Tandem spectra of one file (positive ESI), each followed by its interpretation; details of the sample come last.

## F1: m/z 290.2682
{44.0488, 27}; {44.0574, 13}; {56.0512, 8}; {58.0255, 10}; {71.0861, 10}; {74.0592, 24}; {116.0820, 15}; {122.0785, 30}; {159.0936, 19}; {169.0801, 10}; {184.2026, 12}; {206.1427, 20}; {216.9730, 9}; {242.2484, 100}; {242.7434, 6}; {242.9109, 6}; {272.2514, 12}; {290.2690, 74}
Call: C16H36NO3+; most likely C16H35NO3 as [M+H]+. No structure assigned. Confidence 0.83.
Peaks: 290.2690: precursor; 242.2484: C15H32NO+; 74.0592: C3H8NO+; 71.0861: C5H11+; 44.0488: C2H6N+

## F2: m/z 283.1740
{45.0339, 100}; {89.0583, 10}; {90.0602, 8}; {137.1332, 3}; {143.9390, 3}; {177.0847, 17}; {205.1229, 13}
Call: [M+H]+ of C12H26O7; best candidate, uncertain: Hexaethylene glycol, OCCOCCOCCOCCOCCOCCO. The call may need more than this one scan. Confidence 0.64.
Structure candidates for C12H26O7 [M+H]+, most likely first: 64% Hexaethylene glycol, OCCOCCOCCOCCOCCOCCO; 36% not listed
Peaks: 45.0339: C2H5O+

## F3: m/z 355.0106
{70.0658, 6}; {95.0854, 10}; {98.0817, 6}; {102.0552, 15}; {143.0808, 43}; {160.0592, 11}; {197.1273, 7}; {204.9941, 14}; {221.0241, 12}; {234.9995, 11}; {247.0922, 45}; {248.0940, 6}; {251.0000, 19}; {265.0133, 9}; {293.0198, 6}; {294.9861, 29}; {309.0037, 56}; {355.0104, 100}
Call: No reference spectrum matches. No confident formula. Losses from the precursor: CH2O2 to 309.0037. By mass alone: 143.0808 C6H11N2O2+, 102.0552 C4H8NO2+, 95.0854 C7H11+, 70.0658 C4H8N+.

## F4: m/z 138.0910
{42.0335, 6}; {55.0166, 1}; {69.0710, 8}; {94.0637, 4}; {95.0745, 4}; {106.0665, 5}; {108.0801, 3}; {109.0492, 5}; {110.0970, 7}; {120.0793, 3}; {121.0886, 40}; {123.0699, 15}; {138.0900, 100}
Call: Tentative composition C8H12NO+. The call may need more than this one scan. Confidence 0.84.
Structure candidates for C8H12NO [M]+, most likely first: 7% 1-hydroxy-3,4,5-trimethylpyridin-1-ium, Cc1c[n+](O)cc(C)c1C; 5% 1-hydroxy-2,4,6-trimethylpyridin-1-ium, Cc1cc(C)[n+](O)c(C)c1; 4% CCc1ccc(C)[n+](O)c1 (in silico); 3% 1-hydroxy-2,3,6-trimethylpyridin-1-ium, Cc1ccc(C)[n+](O)c1C; 3% 1-hydroxy-2,3,4-trimethylpyridin-1-ium, Cc1cc[n+](O)c(C)c1C; 78% not listed
Peaks: 138.0900: precursor; 121.0886: C8H11N+•; 110.0970: C7H12N+; 108.0801: C7H10N+; 42.0335: C2H4N+

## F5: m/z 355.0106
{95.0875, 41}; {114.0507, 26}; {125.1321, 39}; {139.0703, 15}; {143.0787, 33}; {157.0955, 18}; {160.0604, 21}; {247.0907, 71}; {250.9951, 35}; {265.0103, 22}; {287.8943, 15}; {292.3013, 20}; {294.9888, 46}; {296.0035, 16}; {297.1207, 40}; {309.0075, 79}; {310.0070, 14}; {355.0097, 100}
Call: Tentative composition C15H10ClF2N2O2S+.

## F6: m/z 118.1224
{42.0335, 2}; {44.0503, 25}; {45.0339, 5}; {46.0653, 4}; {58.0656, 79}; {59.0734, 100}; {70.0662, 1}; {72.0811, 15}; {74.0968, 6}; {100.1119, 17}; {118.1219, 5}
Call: Likely N,N-Diethylethanolamine, CCN(CC)CCO (C6H15NO, [M+H]+). Confidence 0.80.
Structure candidates for C6H15NO [M+H]+, most likely first: 80% N,N-Diethylethanolamine, CCN(CC)CCO; 20% not listed
Peaks: 118.1219: precursor; 100.1119: C6H14N+; 74.0968: C4H12N+; 72.0811: C4H10N+; 58.0656: C3H8N+; 45.0339: C2H5O+; 44.0503: C2H6N+

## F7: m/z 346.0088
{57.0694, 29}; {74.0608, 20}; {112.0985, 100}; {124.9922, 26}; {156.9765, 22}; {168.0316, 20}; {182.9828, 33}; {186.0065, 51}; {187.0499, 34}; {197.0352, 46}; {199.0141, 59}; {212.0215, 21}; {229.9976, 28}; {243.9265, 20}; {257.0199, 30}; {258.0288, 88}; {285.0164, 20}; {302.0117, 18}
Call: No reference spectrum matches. No confident formula. By mass alone: 74.0608 C3H8NO+, 57.0694 C4H9+.

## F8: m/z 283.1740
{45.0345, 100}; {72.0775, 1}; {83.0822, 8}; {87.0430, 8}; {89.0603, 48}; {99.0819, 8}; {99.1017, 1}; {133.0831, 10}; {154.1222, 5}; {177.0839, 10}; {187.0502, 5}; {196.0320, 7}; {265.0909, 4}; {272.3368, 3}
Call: [M+H]+ of C12H26O7; best candidate, uncertain: Hexaethylene glycol, OCCOCCOCCOCCOCCOCCO. The call may need more than this one scan. Confidence 0.60.
Structure candidates for C12H26O7 [M+H]+, most likely first: 60% Hexaethylene glycol, OCCOCCOCCOCCOCCOCCO; 40% not listed
Peaks: 89.0603: C4H9O2+; 87.0430: C4H7O2+; 45.0345: C2H5O+

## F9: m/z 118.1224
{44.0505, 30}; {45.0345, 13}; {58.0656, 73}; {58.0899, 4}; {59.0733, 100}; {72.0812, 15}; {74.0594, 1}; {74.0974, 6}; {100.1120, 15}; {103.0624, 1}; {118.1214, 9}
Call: Likely N,N-Diethylethanolamine, CCN(CC)CCO (C6H15NO, [M+H]+). Likely class: Organonitrogen compounds. Confidence 0.80.
Structure candidates for C6H15NO [M+H]+, most likely first: 80% N,N-Diethylethanolamine, CCN(CC)CCO; 20% not listed
Peaks: 118.1214: precursor; 100.1120: C6H14N+; 74.0974: C4H12N+; 72.0812: C4H10N+; 58.0656: C3H8N+; 45.0345: C2H5O+; 44.0505: C2H6N+

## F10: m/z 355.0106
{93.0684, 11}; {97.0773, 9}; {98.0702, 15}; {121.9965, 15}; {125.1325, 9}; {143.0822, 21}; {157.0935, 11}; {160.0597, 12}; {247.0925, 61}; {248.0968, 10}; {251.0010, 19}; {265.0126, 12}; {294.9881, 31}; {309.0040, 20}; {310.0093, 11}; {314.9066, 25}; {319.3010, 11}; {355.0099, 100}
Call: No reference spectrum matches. No confident formula. Losses from the precursor: CH2O2 to 309.0040, C2H4O2 to 294.9881. By mass alone: 125.1325 C9H17+.

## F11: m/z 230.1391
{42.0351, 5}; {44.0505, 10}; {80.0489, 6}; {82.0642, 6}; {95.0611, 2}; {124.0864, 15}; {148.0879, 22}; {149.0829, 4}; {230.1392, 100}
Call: Tentative composition C12H16N5+. Confidence 0.67.
Peaks: 230.1392: precursor; 149.0829: C7H9N4+; 124.0864: C6H10N3+; 95.0611: C5H7N2+; 82.0642: C5H8N+; 80.0489: C5H6N+; 44.0505: C2H6N+

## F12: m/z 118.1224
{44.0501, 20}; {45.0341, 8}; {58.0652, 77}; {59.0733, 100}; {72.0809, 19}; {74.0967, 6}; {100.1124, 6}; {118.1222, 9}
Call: Likely N,N-Diethylethanolamine, CCN(CC)CCO (C6H15NO, [M+H]+). Likely class: Organonitrogen compounds. Confidence 0.80.
Structure candidates for C6H15NO [M+H]+, most likely first: 80% N,N-Diethylethanolamine, CCN(CC)CCO; 20% not listed
Peaks: 118.1222: precursor; 100.1124: C6H14N+; 74.0967: C4H12N+; 72.0809: C4H10N+; 58.0652: C3H8N+; 45.0341: C2H5O+; 44.0501: C2H6N+

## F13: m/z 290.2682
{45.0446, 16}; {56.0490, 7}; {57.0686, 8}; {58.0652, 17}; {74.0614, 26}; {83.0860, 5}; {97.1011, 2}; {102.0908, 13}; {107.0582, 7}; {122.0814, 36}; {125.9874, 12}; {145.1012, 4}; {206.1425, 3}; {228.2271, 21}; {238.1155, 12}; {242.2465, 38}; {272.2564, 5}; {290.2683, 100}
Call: Ion formula C16H36NO3+; adduct and structure open. Confidence 0.95.
Structure candidates for C16H32O3 [M+NH4]+, most likely first: 30% 16-hydroxypalmitic acid, O=C(O)CCCCCCCCCCCCCCCO; 5% hydroxyhexadecanoate, CCCCCCCCCCCCCCC(O)C(=O)O; 65% not listed
Peaks: 290.2683: precursor; 272.2564: C16H34NO2+; 242.2465: C15H32NO+; 122.0814: C4H12NO3+; 102.0908: C5H12NO+; 97.1011: C7H13+; 83.0860: C6H11+; 58.0652: C3H8N+; 56.0490: C3H6N+

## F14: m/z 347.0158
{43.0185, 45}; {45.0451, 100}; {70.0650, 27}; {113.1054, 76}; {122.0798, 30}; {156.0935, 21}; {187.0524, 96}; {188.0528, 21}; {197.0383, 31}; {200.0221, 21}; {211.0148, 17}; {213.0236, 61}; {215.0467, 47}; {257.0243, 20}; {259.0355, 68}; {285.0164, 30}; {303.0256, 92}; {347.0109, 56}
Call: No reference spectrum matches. No confident formula. Losses from the precursor: CO2 to 303.0256. By mass alone: 122.0798 C4H12NO3+, 70.0650 C4H8N+, 43.0185 C2H3O+. Often a marker: 70.0650 (proline immonium); isomers are possible.

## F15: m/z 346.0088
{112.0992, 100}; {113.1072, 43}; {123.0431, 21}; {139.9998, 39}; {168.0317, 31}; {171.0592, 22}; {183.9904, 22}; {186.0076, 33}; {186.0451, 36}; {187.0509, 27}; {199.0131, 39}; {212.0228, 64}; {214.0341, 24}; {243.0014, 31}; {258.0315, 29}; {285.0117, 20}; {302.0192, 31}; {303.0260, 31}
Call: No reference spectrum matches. No confident formula. Losses from the precursor: CO2 to 302.0192. By mass alone: 113.1072 C6H13N2+.

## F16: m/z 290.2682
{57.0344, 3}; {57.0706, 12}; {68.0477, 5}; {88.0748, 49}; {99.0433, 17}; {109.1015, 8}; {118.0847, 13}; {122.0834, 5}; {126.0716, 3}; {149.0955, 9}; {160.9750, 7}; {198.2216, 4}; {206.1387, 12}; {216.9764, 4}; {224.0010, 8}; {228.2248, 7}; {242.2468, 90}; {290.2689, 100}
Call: C16H36NO3+; most likely C16H35NO3 as [M+H]+. No structure assigned. Confidence 0.87.
Peaks: 290.2689: precursor; 242.2468: C15H32NO+; 198.2216: C13H28N+; 109.1015: C8H13+; 99.0433: C5H7O2+; 88.0748: C4H10NO+; 57.0706: C4H9+

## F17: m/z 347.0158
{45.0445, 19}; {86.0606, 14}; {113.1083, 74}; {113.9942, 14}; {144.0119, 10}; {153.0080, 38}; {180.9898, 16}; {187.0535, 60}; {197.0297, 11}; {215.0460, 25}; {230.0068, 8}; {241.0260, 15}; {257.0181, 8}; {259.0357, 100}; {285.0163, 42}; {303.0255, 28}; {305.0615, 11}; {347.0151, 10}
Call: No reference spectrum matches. No confident formula. Losses from the precursor: CO2 to 303.0255. By mass alone: 86.0606 C4H8NO+.

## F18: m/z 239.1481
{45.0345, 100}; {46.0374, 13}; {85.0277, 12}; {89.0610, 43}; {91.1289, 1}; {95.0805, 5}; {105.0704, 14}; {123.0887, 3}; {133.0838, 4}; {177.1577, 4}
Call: [M+H]+ of C10H22O6; best candidate, uncertain: pentaethylene glycol, OCCOCCOCCOCCOCCO. The call may need more than this one scan. Confidence 0.52.
Structure candidates for C10H22O6 [M+H]+, most likely first: 52% pentaethylene glycol, OCCOCCOCCOCCOCCO; 48% not listed
Peaks: 105.0704: C8H9+; 85.0277: C4H5O2+; 45.0345: C2H5O+

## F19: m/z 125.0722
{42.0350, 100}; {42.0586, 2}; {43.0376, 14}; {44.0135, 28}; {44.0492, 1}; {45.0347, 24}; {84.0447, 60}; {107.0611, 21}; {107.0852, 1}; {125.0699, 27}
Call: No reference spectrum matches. No confident formula. Losses from the precursor: H2O to 107.0611. By mass alone: 84.0447 C4H6NO+. Often a marker: 84.0447 (glutamate or glutamine fragment); isomers are possible.

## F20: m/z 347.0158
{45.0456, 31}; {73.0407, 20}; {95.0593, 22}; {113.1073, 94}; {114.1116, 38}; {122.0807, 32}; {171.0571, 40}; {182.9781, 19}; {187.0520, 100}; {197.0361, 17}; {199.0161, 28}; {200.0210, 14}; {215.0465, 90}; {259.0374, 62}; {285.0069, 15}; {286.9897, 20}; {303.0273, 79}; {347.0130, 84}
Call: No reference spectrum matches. Candidate ion formulas, none certain: C9H14N2NaO7P2+ 0.10. Losses from the precursor: CO2 to 303.0273. By mass alone: 122.0807 C4H12NO3+, 113.1073 C6H13N2+.

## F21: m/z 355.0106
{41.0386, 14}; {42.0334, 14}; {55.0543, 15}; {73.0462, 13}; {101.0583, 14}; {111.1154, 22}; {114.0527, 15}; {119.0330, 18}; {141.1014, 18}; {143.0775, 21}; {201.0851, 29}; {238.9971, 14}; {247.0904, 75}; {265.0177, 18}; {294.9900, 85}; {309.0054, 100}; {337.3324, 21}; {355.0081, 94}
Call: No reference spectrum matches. No confident formula. Losses from the precursor: CH2O2 to 309.0054, C2H4O2 to 294.9900. By mass alone: 55.0543 C4H7+, 42.0334 C2H4N+, 41.0386 C3H5+.

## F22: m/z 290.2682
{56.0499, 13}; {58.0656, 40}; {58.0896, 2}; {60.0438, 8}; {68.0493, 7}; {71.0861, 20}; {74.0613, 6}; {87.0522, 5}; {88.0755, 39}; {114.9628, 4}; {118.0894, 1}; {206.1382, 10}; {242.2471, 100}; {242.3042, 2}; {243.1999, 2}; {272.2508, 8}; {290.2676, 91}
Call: Tentatively N,N-bis(2-hydroxyethyl)dodecan-1-amine oxide, CCCCCCCCCCCC[N+]([O-])(CCO)CCO or a related isomer (C16H35NO3, [M+H]+). Likely class: Organonitrogen compounds. Confidence 0.66.
Structure candidates for C16H35NO3 [M+H]+, most likely first: 66% N,N-bis(2-hydroxyethyl)dodecan-1-amine oxide, CCCCCCCCCCCC[N+]([O-])(CCO)CCO; 34% not listed
Peaks: 290.2676: precursor; 242.2471: C15H32NO+; 88.0755: C4H10NO+; 71.0861: C5H11+; 68.0493: C4H6N+; 60.0438: C2H6NO+; 58.0656: C3H8N+; 56.0499: C3H6N+

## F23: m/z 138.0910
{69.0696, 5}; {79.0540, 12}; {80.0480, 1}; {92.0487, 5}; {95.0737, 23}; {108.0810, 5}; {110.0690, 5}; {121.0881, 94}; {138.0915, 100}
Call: C8H12NO+; most likely C8H11NO as [M+H]+. No structure assigned. Confidence 0.71.
Structure candidates, most likely first: 25% 2,4,6-Trimethylpyridine 1-oxide, Cc1cc(C)[n+]([O-])c(C)c1 as [M+H]+; 13% 1-hydroxy-2,4,5-trimethylpyridin-1-ium, Cc1cc(C)[n+](O)cc1C as [M]+; 9% 1-hydroxy-2,3,6-trimethylpyridin-1-ium, Cc1ccc(C)[n+](O)c1C as [M]+; 7% 1-hydroxy-2,3,4-trimethylpyridin-1-ium, Cc1cc[n+](O)c(C)c1C as [M]+; 4% 2,3,5-trimethyl-1-oxidopyridin-1-ium, Cc1cc(C)c(C)[n+]([O-])c1 as [M+H]+; 42% not listed
Peaks: 138.0915: precursor; 121.0881: C8H11N+•; 108.0810: C7H10N+; 92.0487: C6H6N+; 79.0540: C6H7+; 69.0696: C5H9+

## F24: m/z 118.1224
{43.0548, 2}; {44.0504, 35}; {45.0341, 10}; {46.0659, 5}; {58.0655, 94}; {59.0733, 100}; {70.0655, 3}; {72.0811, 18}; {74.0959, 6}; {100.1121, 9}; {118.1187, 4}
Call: Likely N,N-Diethylethanolamine, CCN(CC)CCO (C6H15NO, [M+H]+). Likely class: Organonitrogen compounds. Confidence 0.80.
Structure candidates for C6H15NO [M+H]+, most likely first: 80% N,N-Diethylethanolamine, CCN(CC)CCO; 20% not listed
Peaks: 100.1121: C6H14N+; 74.0959: C4H12N+; 72.0811: C4H10N+; 58.0655: C3H8N+; 46.0659: C2H8N+; 45.0341: C2H5O+; 44.0504: C2H6N+

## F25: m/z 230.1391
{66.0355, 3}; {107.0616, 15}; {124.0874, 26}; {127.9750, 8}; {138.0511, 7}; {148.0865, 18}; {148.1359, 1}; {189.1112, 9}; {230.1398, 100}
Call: Tentative composition C12H16N5+. The call may need more than this one scan. Confidence 0.84.
Peaks: 230.1398: precursor; 148.0865: C8H10N3+; 124.0874: C6H10N3+

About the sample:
Organism or sample type: Homo sapiens
Mass spectrometer: 6545 Q-TOF LC/MS
Study: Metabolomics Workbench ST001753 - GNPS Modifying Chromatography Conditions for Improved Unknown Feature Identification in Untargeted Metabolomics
Tags: GNPS
MassIVE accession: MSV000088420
